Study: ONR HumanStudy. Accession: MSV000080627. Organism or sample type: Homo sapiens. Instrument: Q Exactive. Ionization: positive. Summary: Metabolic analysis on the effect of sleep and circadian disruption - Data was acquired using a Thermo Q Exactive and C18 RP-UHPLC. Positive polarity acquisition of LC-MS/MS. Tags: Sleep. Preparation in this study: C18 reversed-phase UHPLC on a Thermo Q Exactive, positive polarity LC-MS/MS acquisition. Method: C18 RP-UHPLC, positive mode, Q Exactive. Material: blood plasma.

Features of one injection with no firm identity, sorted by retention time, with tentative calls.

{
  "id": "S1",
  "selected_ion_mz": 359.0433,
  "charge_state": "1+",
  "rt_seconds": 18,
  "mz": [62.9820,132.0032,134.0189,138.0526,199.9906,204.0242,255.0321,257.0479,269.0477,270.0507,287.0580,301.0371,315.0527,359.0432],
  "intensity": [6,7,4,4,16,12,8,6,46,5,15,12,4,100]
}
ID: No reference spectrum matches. Candidate ion formulas, none certain: C15H11N4O5S+ (score 0.09, explains 95%).

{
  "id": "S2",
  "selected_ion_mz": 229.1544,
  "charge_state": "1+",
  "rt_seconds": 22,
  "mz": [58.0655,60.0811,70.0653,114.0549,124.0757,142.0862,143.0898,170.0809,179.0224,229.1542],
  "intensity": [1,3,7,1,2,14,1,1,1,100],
  "ion": ["C3H8N+","C3H10N+ protonated trimethylamine","C4H8N+ pyrrolinium (proline/pyrrolidine immonium)","C5H8NO2+","C7H10NO+","C7H12NO2+ loss of C4H9NO","","C8H12NO3+ loss of C3H9N","","C11H21N2O3+ precursor"]
}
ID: [M]+ of C11H21N2O3, probably Tmap, CC(C(=O)N1CCCC1C(=O)[O-])[N+](C)(C)C. Confidence 0.71.
Structure candidates for C11H20N2O3 [M]+, most likely first: Tmap, CC(C(=O)N1CCCC1C(=O)[O-])[N+](C)(C)C 71% | something else 29%

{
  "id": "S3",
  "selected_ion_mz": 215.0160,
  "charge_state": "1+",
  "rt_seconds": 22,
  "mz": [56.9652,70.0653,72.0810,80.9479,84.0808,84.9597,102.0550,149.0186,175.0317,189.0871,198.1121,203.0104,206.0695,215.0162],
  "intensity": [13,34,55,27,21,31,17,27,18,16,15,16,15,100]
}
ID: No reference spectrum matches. Formula: undetermined.

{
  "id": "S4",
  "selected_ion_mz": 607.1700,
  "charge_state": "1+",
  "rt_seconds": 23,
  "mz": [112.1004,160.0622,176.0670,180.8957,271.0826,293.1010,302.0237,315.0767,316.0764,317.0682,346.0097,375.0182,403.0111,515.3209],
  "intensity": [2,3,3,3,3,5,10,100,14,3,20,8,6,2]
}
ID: [2M+Na]+ of C10H16N2O8; a weak lead is EDTA, O=C(O)CN(CCN(CC(=O)O)CC(=O)O)CC(=O)O or something close to it. Another ion of the same compound would help confirm this. Confidence 0.52.

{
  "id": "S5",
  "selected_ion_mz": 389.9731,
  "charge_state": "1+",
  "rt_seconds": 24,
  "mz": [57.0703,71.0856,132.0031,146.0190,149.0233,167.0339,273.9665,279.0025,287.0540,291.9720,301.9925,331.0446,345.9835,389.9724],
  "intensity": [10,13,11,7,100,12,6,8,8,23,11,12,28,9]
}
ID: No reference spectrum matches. Formula: undetermined. Neutral losses: CO2 to 345.9835. Fragments with one fitting formula: 71.0856 C5H11+, 57.0703 C4H9+.

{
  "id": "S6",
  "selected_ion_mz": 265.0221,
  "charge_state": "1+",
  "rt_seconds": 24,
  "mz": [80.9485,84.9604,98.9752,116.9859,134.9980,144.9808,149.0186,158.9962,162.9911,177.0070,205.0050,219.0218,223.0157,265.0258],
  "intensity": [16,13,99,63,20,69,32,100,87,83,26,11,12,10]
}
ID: Reads as calcium adduct ion (CaC7H13O8+). Confidence 0.92.

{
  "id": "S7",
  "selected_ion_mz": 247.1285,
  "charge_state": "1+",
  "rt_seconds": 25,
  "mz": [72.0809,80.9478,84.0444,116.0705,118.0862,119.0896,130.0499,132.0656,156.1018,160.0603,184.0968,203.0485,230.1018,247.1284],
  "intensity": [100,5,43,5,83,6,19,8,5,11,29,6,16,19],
  "ion": ["C4H10N+","","C4H6NO+","C5H10NO2+","C5H12NO2+","","C5H8NO3+","C5H10NO3+","C8H14NO2+ loss of C2H5NO3","C6H10NO4+ loss of C4H9NO","C9H14NO3+ loss of CH5NO2","","C10H16NO5+ loss of NH3","C10H19N2O5+ precursor"]
}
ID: [M+H]+ of C10H18N2O5; best candidate, uncertain: gamma-glutamylvaline, CC(C)C(NC(=O)CCC(N)C(=O)O)C(=O)O. Confidence 0.70.
Structure candidates for C10H18N2O5 [M+H]+, most likely first: gamma-glutamylvaline, CC(C)C(NC(=O)CCC(N)C(=O)O)C(=O)O 70% | 2-amino-5-[[(1S)-1-carboxybutyl]amino]-5-oxopentanoic acid, CCCC(NC(=O)CCC(N)C(=O)O)C(=O)O 4% | something else 26%

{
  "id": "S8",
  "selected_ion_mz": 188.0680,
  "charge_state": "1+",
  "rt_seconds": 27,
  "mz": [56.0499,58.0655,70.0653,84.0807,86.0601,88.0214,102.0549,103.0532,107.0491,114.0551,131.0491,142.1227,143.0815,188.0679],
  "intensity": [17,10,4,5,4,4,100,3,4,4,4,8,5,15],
  "ion": ["C3H6N+","C3H8N+","","C5H10N+","C4H8NO+","","C4H8NO2+ loss of C5H3Na","","","","C9H7O+ loss of H4NNaO","","","C9H11NNaO2+ precursor"]
}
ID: [M+Na]+ of C9H11NO2, probably Phenylalanine, NC(Cc1ccccc1)C(=O)O. Another ion of the same compound would help confirm this. Confidence 0.76.

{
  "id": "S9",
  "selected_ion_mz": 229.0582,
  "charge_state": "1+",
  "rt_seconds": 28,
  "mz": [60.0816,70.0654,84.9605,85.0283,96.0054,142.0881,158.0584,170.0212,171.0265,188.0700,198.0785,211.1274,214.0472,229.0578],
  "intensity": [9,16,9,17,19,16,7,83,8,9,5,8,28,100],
  "ion": ["","C4H8N+","","C4H5O2+","C2H3NNaO2+","","C8H9NNaO+ loss of C2HNO2","C8H5NNaO2+ loss of C2H5NO","","","","","","C10H10N2NaO3+ precursor"]
}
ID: C10H10N2NaO3+; most likely C10H10N2O3 as [M+Na]+. No structure assigned. Confidence 0.79.

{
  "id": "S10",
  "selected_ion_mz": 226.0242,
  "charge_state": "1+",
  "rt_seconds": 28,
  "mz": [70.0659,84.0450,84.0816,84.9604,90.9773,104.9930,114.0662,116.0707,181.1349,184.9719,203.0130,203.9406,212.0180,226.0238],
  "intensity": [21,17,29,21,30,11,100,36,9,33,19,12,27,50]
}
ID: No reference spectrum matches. Formula: undetermined.

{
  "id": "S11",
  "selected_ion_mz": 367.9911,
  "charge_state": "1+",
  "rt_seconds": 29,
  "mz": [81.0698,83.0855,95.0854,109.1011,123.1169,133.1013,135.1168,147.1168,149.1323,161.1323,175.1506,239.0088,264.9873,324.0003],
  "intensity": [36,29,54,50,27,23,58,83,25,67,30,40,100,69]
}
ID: Likely metal adduct ion. A better scan would help confirm this. Confidence 0.77.

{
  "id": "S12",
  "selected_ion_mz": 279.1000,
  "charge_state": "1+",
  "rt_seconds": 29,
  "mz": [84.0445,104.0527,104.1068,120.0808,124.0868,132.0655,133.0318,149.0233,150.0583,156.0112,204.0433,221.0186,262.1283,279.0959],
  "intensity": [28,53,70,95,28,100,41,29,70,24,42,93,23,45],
  "ion": ["C4H6NO+","C4H10NS+","C5H14NO+","C8H10N+","","C5H10NO3+","C5H9O2S+","C8H5O3+","C5H12NO2S+","","","","",""]
}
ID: [M+H]+ of C10H18N2O5S; best candidate, uncertain: gamma-Glutamylmethionine, CSCCC(NC(=O)CCC(N)C(=O)O)C(=O)O. Confidence 0.64.
Structure candidates for C10H18N2O5S [M+H]+, most likely first: gamma-Glutamylmethionine, CSCCC(NC(=O)CCC(N)C(=O)O)C(=O)O 64% | something else 36%

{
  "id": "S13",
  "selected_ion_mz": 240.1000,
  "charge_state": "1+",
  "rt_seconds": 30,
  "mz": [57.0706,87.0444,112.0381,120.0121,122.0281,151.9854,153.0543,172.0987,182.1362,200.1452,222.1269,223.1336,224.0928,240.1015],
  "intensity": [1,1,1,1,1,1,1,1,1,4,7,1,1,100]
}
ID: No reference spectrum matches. Formula: undetermined. Fragments with one fitting formula: 87.0444 C4H7O2+, 57.0706 C4H9+.

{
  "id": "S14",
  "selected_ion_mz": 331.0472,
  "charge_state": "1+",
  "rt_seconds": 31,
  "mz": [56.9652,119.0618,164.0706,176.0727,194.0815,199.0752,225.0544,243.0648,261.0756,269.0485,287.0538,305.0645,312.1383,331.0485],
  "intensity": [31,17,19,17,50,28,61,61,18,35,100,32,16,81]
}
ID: Likely metal adduct ion. Confidence 0.50.

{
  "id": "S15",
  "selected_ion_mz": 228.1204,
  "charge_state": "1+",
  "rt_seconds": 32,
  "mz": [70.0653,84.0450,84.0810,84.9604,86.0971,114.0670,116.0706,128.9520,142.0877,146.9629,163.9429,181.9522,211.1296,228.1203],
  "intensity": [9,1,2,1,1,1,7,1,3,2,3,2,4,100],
  "ion": ["C4H8N+","C4H6NO+","C5H10N+","","C5H12N+","","C5H10NO2+","","","","","","","C9H19NNaO4+ precursor"]
}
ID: [M+Na]+ of C9H19NO4; best candidate, uncertain: Dexpanthenol, CC(C)(CO)C(O)C(=O)NCCCO. Another ion of the same compound would help confirm this. Confidence 0.69.

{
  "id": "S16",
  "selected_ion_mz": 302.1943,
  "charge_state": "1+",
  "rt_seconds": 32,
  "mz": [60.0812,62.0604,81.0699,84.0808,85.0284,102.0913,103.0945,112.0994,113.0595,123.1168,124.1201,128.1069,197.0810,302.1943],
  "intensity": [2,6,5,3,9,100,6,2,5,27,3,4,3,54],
  "ion": ["","C2H8NO+","C6H9+","","C4H5O2+","C5H12NO+","","","C6H9O2+","C9H15+","","","","C15H28NO5+ precursor"]
}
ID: [M+H]+ of C15H27NO5; best candidate, uncertain: CC1(C)CC(OC(=O)CCC(=O)O)CC(C)(C)N1CCO. Confidence 0.64.
Structure candidates for C15H27NO5 [M+H]+, most likely first: CC1(C)CC(OC(=O)CCC(=O)O)CC(C)(C)N1CCO 64% | CC1(C)CC(O)CC(C)(C)N1CCOC(=O)CCC(=O)O 5% | CCON1C(C)(C)CC(OC(=O)CCC(=O)O)CC1(C)C 4% | CC(O)N1C(C)(C)CC(OC(=O)CCC(=O)O)CC1(C)C 3% | something else 24%

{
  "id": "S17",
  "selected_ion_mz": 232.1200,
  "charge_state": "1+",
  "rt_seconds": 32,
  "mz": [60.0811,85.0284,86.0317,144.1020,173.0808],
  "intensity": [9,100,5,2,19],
  "ion": ["C3H10N+","C4H5O2+","","","C8H13O4+ loss of C2H5NO"]
}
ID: Best ion formula, uncertain: C10H18NO5+. Confidence 0.77.

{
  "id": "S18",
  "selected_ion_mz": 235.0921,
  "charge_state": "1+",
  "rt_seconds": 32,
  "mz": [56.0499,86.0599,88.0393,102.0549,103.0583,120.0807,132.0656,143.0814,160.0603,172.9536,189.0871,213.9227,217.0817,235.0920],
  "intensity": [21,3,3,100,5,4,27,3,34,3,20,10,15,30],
  "ion": ["C3H6N+","","","C4H8NO2+ (piece *CCNCC(=O)O)","","","C5H10NO3+","","C6H10NO4+ (piece *CCN(CC(=O)O)CC(=O)O)","","C7H13N2O4+ loss of CH2O2","","C8H13N2O5+ loss of H2O","C8H15N2O6+ precursor"]
}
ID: [M+H]+ of C8H14N2O6, probably Ethylenediaminetriacetic acid, O=C(O)CNCCN(CC(=O)O)CC(=O)O. Confidence 0.70.
Structure candidates for C8H14N2O6 [M+H]+, most likely first: Ethylenediaminetriacetic acid, O=C(O)CNCCN(CC(=O)O)CC(=O)O 70% | something else 30%

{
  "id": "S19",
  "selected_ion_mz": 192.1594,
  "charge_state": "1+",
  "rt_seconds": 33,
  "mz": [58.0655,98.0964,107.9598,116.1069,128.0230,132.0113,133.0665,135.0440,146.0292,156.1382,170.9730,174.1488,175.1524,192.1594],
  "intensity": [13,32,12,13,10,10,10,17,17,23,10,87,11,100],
  "ion": ["C3H8N+","C6H12N+ loss of C3H10O3","","C6H14NO+ loss of C3H8O2","","","","","","C9H18NO+ loss of 2 H2O","","C9H20NO2+ loss of H2O","","C9H22NO3+ precursor"]
}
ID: [M+H]+ of C9H21NO3; best candidate, uncertain: Triisopropanolamine, CC(O)CN(CC(C)O)CC(C)O. Confidence 0.60.
Structure candidates for C9H21NO3 [M+H]+, most likely first: Triisopropanolamine, CC(O)CN(CC(C)O)CC(C)O 60% | something else 40%

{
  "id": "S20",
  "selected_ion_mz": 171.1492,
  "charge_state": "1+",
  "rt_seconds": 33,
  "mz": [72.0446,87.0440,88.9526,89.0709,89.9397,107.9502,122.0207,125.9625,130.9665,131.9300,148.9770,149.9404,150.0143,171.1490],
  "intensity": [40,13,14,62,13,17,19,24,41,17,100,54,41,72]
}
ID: Best ion formula, uncertain: C9H19N2O+. Some main peaks are unassigned, so the spectrum may be mixed.

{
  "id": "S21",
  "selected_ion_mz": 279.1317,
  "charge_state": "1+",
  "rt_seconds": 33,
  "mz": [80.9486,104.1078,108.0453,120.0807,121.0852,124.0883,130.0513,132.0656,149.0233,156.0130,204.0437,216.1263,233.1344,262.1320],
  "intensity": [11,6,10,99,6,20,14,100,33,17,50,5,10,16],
  "ion": ["","C5H14NO+","C6H6NO+","C8H10N+","","","","C5H10NO3+","C8H5O3+","","","","","C14H18N2O3+•"]
}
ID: [M+H]+ of C14H18N2O4; a weak lead is tyrosyl-proline, NC(Cc1ccc(O)cc1)C(=O)N1CCCC1C(=O)O or something close to it. A better scan would help confirm this. Confidence 0.65.
Structure candidates for C14H18N2O4 [M+H]+, most likely first: tyrosyl-proline, NC(Cc1ccc(O)cc1)C(=O)N1CCCC1C(=O)O 30% | something else 70%

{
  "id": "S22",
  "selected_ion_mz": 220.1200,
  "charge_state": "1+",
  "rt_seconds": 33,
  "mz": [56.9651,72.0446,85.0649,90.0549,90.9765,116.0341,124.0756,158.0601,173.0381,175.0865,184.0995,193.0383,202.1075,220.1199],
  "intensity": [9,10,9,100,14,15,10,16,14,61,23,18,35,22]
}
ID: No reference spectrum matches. Formula: undetermined. Neutral losses: 2 H2O to 184.0995. Fragments with one fitting formula: 72.0446 C3H6NO+.

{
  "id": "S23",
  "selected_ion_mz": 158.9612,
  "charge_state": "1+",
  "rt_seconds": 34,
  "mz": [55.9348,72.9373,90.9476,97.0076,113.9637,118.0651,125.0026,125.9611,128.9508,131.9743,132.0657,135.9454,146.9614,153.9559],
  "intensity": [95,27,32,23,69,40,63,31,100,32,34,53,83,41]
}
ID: Likely inorganic or metal-containing ion. Confidence 0.80.

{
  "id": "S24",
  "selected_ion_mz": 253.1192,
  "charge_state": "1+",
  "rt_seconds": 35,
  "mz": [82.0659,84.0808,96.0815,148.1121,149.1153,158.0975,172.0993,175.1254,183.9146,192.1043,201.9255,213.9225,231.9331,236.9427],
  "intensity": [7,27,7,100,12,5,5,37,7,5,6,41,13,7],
  "ion": ["C5H8N+","C5H10N+","C6H10N+","C10H14N+","","","","","","","","","",""]
}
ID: Best ion formula, uncertain: C12H17N2O4+. A better scan would help confirm this. Confidence 0.74.

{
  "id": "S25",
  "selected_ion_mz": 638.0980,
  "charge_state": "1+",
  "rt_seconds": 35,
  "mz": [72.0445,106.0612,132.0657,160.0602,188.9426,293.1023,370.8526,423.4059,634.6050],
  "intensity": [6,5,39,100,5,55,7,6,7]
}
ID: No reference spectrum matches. Formula: undetermined. Fragments with one fitting formula: 132.0657 C5H10NO3+, 72.0445 C3H6NO+.

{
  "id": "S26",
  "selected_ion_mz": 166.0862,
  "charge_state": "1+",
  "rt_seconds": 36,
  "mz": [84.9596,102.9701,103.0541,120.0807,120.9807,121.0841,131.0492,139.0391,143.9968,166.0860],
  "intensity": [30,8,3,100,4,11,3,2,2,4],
  "ion": ["","","","C8H10N+ phenylalanine immonium","","","","","","C9H12NO2+ precursor"]
}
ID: [M+H]+ of C9H11NO2, probably Phenylalanine, NC(Cc1ccccc1)C(=O)O. Confidence 0.83.
Structure candidates for C9H11NO2 [M+H]+, most likely first: Phenylalanine, NC(Cc1ccccc1)C(=O)O 83% | something else 17%

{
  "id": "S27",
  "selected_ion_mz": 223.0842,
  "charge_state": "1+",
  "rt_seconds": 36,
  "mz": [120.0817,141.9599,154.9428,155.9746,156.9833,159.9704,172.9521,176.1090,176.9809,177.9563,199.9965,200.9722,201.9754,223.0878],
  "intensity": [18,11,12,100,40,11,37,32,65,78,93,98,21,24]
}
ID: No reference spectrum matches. Formula: undetermined. Fragments with one fitting formula: 120.0817 C8H10N+.

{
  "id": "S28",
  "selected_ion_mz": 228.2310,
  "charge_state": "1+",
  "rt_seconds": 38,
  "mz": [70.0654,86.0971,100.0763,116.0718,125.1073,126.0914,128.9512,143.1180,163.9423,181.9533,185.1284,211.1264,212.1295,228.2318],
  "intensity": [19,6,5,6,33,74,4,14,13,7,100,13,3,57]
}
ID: Best ion formula, uncertain: C14H30NO+. A better scan would help confirm this. Some main peaks are unassigned, so the spectrum may be mixed.

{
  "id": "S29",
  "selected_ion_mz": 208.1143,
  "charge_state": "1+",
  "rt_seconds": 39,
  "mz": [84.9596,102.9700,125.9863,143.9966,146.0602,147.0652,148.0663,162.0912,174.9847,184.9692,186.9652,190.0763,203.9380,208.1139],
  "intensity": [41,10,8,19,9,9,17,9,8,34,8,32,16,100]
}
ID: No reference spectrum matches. Formula: undetermined.
